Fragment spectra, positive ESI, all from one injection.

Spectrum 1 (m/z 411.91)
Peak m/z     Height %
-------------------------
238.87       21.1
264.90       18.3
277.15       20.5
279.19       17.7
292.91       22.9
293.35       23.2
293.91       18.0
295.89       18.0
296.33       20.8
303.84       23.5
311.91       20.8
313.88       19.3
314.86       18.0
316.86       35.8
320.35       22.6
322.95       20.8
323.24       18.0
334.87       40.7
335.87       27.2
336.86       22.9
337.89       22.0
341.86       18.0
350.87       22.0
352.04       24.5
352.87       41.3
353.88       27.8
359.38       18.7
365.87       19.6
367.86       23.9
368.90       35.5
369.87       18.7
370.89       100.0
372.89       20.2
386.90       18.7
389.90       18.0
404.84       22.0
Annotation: Likely inorganic or metal-containing ion. Eluted at 13.7 min.

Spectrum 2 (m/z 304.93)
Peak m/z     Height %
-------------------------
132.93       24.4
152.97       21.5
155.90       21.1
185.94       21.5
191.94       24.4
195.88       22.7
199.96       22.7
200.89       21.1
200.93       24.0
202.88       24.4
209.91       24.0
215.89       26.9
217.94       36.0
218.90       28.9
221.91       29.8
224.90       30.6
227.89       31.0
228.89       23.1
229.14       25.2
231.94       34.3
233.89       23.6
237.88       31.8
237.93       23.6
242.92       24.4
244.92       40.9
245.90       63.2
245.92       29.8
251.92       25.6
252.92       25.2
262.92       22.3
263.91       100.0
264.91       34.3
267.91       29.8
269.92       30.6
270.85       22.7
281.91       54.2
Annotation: Likely inorganic or metal-containing ion. Eluted at 14.0 min.

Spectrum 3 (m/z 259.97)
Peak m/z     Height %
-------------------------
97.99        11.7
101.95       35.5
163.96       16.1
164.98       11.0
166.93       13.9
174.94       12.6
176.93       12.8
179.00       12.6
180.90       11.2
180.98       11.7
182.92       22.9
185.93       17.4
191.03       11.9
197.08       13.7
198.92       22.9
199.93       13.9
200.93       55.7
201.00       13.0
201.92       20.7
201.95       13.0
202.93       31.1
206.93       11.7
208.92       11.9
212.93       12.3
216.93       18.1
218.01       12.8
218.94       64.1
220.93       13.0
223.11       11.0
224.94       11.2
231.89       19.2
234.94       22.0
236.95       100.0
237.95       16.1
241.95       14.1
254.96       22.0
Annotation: Likely inorganic or metal-containing ion. Eluted at 13.8 min.

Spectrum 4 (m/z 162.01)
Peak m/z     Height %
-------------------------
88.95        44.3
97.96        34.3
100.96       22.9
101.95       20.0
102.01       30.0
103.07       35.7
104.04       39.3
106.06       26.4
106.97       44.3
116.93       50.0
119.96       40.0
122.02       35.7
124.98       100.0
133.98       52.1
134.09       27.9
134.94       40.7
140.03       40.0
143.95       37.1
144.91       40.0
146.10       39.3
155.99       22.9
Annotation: Likely inorganic or metal-containing ion. Eluted at 13.9 min.

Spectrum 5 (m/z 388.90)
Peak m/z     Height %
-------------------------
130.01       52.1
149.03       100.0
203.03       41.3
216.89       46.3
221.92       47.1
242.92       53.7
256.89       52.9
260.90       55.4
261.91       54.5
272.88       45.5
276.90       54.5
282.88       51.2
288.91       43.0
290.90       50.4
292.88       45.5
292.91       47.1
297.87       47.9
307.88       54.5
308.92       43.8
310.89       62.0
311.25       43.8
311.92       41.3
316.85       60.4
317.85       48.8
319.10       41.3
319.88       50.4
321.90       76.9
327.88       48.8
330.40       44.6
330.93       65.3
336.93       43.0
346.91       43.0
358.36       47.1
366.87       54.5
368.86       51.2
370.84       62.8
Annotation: Likely inorganic or metal-containing ion. Eluted at 13.6 min.

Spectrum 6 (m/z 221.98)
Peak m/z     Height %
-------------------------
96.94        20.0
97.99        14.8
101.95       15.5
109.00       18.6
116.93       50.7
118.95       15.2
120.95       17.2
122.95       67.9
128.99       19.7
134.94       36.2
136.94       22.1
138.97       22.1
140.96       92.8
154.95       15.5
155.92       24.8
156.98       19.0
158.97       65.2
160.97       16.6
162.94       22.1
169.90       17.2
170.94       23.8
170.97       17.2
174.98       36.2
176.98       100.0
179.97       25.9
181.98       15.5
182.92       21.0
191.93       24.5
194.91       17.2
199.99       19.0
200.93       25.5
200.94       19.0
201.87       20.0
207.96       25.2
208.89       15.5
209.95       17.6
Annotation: Likely inorganic or metal-containing ion. Eluted at 13.8 min.

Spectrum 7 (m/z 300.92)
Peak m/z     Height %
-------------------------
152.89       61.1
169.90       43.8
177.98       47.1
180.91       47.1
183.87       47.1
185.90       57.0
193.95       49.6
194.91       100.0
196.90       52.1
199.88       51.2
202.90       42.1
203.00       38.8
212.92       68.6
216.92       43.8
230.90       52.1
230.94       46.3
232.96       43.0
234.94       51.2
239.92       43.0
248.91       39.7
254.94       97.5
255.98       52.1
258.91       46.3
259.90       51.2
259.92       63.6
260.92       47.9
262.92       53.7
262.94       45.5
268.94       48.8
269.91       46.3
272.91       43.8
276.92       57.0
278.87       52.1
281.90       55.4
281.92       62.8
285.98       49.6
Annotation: Likely inorganic or metal-containing ion. Eluted at 13.7 min.

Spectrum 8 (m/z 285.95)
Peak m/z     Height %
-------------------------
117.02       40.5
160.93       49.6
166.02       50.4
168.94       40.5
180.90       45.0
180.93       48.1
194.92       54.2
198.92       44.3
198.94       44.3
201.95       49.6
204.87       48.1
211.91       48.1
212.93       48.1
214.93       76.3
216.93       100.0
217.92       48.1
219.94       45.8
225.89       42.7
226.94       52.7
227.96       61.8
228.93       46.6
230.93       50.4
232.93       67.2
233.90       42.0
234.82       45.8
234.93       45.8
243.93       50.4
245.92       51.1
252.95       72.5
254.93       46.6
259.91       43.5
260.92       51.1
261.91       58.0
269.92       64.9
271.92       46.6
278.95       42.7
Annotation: Likely inorganic or metal-containing ion. Eluted at 13.5 min.

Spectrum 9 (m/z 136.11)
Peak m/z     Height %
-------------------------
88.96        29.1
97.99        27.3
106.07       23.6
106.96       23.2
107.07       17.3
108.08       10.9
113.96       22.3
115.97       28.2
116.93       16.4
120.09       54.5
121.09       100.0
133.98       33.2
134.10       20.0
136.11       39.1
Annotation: Tentative composition C9H14N+. This scan alone may not settle the call. Eluted at 13.5 min.

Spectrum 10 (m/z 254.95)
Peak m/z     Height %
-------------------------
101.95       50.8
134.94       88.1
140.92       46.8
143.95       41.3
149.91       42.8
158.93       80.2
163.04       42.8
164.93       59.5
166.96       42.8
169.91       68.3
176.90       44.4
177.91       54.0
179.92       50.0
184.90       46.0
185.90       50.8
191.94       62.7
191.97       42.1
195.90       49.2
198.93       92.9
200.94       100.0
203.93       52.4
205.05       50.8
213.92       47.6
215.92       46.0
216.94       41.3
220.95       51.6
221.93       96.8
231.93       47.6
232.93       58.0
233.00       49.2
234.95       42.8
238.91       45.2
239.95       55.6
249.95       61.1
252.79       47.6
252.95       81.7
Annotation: Likely inorganic or metal-containing ion. Eluted at 13.7 min.

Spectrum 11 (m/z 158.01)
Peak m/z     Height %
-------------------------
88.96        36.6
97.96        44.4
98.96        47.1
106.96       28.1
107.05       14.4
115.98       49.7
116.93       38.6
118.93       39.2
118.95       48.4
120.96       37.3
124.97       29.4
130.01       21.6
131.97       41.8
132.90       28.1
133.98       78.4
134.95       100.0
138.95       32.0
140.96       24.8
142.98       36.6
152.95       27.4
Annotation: Likely inorganic or metal-containing ion. Eluted at 13.7 min.

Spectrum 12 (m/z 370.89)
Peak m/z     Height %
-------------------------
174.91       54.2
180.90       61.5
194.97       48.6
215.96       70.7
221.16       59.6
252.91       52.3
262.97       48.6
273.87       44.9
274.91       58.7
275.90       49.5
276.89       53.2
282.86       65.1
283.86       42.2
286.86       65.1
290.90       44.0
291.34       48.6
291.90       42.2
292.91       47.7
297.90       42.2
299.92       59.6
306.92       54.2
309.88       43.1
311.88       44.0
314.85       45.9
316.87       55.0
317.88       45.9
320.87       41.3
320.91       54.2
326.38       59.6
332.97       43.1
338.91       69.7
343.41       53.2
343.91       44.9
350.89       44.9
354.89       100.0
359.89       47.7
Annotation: Likely inorganic or metal-containing ion. Eluted at 13.8 min.

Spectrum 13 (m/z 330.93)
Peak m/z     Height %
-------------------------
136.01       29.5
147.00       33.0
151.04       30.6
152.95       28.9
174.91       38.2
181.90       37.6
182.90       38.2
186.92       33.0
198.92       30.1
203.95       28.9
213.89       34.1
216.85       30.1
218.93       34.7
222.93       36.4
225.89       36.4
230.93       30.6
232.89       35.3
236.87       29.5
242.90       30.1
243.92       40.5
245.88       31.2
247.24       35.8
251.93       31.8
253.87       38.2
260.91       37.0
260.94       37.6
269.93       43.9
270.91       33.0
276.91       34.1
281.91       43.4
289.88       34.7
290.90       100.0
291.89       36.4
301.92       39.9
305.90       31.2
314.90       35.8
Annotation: Likely inorganic or metal-containing ion. Eluted at 13.6 min.

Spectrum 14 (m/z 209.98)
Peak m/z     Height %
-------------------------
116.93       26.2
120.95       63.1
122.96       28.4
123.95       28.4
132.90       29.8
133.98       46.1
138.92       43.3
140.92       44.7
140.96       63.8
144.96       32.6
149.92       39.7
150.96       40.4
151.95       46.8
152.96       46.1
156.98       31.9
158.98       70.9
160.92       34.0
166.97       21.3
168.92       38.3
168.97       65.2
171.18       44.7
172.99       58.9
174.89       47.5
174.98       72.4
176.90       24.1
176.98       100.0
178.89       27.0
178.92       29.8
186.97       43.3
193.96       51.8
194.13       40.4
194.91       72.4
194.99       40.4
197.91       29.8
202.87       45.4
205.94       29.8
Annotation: Likely inorganic or metal-containing ion. Eluted at 13.5 min.

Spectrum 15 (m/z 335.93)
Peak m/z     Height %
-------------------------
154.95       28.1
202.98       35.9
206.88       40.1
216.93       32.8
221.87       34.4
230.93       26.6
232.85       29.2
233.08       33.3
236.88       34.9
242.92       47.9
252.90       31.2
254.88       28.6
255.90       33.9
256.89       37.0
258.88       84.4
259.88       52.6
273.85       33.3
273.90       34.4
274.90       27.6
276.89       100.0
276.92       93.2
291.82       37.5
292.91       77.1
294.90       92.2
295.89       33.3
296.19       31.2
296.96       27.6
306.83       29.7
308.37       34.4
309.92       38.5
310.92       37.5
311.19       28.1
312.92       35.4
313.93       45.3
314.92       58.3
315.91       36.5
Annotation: Likely inorganic or metal-containing ion. Eluted at 13.6 min.

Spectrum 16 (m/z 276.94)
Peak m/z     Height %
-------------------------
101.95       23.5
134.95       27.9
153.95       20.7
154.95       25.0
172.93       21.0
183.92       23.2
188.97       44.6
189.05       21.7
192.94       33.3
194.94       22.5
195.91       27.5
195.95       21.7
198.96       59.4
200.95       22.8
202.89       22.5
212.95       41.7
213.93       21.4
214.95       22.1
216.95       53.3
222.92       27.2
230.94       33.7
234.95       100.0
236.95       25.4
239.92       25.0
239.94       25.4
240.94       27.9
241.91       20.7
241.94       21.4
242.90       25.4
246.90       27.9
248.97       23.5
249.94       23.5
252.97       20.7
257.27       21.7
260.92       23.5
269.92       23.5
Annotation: Likely inorganic or metal-containing ion. Eluted at 13.6 min.
